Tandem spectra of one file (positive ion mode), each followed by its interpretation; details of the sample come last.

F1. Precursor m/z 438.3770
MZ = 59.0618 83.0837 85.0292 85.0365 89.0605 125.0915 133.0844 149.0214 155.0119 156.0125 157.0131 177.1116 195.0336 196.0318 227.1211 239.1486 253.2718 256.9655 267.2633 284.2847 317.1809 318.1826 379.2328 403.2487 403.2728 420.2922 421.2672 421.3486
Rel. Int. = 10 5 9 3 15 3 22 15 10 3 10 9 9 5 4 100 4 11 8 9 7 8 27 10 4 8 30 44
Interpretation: Ion formula probably C23H52NO6+. A better scan would help confirm this. Retention 1.6 min.

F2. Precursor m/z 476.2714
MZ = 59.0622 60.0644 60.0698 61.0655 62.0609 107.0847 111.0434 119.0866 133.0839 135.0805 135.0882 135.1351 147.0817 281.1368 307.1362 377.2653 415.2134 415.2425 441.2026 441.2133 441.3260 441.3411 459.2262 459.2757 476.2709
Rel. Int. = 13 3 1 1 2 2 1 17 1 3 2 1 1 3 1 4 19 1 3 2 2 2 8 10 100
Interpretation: Small ions: 119.0866 C9H11+, 62.0609 C2H8NO+. No formula scored well. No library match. Retention 0.6 min.

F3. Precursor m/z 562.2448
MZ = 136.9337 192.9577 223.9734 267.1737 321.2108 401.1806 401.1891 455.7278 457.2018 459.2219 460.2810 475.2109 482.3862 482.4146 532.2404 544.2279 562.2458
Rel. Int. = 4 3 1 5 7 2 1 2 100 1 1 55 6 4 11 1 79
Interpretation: Tentative formulas, best first: C29H40NO8S+ (72% of fragment height). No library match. Retention 1.2 min.

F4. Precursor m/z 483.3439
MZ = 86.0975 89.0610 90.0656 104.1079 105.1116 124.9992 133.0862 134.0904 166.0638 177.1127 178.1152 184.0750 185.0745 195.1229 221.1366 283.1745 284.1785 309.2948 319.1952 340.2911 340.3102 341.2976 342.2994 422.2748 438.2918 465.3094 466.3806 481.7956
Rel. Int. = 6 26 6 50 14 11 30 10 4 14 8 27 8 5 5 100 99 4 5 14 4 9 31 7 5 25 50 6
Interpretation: Small ions: 104.1079 C5H14NO+, 86.0975 C5H12N+. Often a marker: 104.1079 (choline); isomers are possible. No formula scored well. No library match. Retention 2.0 min.

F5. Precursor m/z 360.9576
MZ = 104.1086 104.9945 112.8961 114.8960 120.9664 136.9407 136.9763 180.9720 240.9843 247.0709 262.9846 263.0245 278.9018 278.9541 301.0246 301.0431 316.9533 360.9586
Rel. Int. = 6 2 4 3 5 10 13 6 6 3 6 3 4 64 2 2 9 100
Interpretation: Reads as inorganic or metal-containing ion. Retention 0.5 min.

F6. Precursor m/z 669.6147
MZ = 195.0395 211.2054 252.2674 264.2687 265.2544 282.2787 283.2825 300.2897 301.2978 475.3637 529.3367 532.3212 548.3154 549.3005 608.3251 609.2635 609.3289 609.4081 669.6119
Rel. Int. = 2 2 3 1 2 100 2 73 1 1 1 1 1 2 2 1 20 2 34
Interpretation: Tentative formulas, best first: C40H81N2O5+ (58% of fragment height). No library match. Retention 2.1 min.

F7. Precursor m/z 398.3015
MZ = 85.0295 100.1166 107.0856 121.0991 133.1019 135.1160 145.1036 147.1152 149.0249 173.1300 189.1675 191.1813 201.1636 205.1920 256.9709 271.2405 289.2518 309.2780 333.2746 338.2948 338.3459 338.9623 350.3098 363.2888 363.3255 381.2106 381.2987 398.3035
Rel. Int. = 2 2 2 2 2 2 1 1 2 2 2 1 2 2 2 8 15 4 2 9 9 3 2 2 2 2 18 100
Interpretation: Small ions: 133.1019 C10H13+, 107.0856 C8H11+, 85.0295 C4H5O2+. No formula scored well. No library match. Retention 2.7 min.

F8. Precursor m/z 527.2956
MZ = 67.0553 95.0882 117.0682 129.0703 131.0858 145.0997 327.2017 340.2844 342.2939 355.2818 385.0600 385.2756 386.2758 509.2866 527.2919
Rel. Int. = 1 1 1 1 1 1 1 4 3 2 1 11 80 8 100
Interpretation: Ion formula C27H45NO7P+; adduct and structure open. Class: Glycerophospholipids. What was isolated is the M+1 isotope of that ion. Retention 1.2 min.

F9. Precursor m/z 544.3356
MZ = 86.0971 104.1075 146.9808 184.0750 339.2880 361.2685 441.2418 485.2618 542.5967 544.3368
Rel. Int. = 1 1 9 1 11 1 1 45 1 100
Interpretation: Ion formula C26H52NNaO7P+; adduct and structure open. Retention 1.7 min.

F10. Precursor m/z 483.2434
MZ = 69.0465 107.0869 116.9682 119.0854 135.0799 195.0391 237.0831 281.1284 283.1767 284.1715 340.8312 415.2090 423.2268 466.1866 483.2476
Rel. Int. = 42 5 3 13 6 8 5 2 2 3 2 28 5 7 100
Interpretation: Losses from the precursor: C2H4O2 to 423.2268. Small ions: 119.0854 C9H11+. No formula scored well. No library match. Retention 0.6 min.

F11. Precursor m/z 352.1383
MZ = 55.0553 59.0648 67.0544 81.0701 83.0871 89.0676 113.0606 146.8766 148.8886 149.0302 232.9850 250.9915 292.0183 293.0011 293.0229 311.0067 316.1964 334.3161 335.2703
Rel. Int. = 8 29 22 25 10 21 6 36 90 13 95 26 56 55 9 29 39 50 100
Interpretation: Small ions: 113.0606 C6H9O2+, 81.0701 C6H9+, 67.0544 C5H7+, 55.0553 C4H7+. No formula scored well. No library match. Retention 2.9 min.

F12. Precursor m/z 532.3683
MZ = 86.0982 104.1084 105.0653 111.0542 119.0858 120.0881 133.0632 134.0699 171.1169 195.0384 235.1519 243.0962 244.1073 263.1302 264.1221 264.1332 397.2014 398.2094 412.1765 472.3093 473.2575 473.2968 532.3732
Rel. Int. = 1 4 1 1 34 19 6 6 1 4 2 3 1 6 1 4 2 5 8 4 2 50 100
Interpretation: Ion formula C26H56NNaO6P+; adduct and structure open. Another ion of the same compound would help confirm this. Retention 3.0 min.

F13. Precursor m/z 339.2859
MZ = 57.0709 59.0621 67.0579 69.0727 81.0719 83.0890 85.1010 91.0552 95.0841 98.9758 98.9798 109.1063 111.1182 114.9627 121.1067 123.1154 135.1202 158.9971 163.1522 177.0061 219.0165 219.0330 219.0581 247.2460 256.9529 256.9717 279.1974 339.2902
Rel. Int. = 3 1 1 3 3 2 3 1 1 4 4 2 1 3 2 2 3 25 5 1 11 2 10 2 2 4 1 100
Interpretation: Small ions: 85.1010 C6H13+, 57.0709 C4H9+. No formula scored well. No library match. Retention 1.7 min.

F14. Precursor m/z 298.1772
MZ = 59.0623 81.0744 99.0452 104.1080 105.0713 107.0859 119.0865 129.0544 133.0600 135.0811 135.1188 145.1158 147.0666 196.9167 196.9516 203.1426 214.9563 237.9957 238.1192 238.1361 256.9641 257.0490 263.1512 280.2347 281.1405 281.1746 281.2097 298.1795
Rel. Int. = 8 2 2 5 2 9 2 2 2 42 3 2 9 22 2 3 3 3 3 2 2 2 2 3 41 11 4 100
assignment = - - [C5H7O2+] [C5H14NO+] - [C8H11+] [C9H11+] - - [C9H11O+] - - - - - [C14H19O+ (loss of C3H6NNaO)] - - - - - - - - - [C17H24NNaO+•] - [C17H25NNaO2+ (precursor)]
Interpretation: Ion formula probably C17H25NNaO2+. Retention 0.5 min.

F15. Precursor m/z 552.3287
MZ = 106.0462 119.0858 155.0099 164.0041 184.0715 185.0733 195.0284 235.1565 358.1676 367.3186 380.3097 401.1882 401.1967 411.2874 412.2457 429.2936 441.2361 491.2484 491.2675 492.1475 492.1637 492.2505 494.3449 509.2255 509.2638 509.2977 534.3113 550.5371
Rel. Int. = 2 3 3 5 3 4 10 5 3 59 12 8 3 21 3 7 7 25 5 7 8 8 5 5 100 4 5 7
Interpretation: Ion formula probably C26H51NO9P+. Retention 2.0 min.

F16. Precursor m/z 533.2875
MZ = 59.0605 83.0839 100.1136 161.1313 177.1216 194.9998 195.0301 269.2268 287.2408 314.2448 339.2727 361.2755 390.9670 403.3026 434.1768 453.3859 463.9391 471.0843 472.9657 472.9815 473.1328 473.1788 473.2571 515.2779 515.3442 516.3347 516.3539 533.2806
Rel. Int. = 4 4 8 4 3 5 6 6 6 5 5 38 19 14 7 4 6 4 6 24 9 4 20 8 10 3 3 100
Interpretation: Losses from the precursor: H2O to 515.2779. Small ions: 59.0605 C2H7N2+. No formula scored well. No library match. Retention 1.0 min.

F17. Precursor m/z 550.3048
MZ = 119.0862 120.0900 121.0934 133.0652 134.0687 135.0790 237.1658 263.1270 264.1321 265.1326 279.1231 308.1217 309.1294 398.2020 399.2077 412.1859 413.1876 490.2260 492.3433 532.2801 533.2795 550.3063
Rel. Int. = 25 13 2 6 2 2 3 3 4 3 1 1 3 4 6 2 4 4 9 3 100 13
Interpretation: Ion formula probably C33H42NO6+. What was isolated is the M+2 isotope of that ion. Retention 2.3 min.

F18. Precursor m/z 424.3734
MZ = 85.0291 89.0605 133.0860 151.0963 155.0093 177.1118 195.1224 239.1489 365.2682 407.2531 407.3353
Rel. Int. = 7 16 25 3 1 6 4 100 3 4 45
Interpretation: Small ions: 89.0605 C4H9O2+, 85.0291 C4H5O2+. Often a marker: 89.0605 (polyethylene glycol unit); isomers are possible. No formula scored well. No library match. Retention 1.8 min.

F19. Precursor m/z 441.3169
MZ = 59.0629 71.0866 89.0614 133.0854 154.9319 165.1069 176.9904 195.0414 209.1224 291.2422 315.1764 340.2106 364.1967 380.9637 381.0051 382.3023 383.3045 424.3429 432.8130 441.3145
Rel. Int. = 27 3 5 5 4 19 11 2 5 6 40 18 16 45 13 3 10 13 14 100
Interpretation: Ion formula probably C25H45O6+. A better scan would help confirm this. Retention 1.6 min.

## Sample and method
Source: Mus musculus
Sample metadata: method: QTOF positive mode; treatment: high-fat diet (54% kcal lard); genotype: wild type; strain: BKS (C57BLKS/J); time: 36 weeks of age; material: sciatic nerve
Data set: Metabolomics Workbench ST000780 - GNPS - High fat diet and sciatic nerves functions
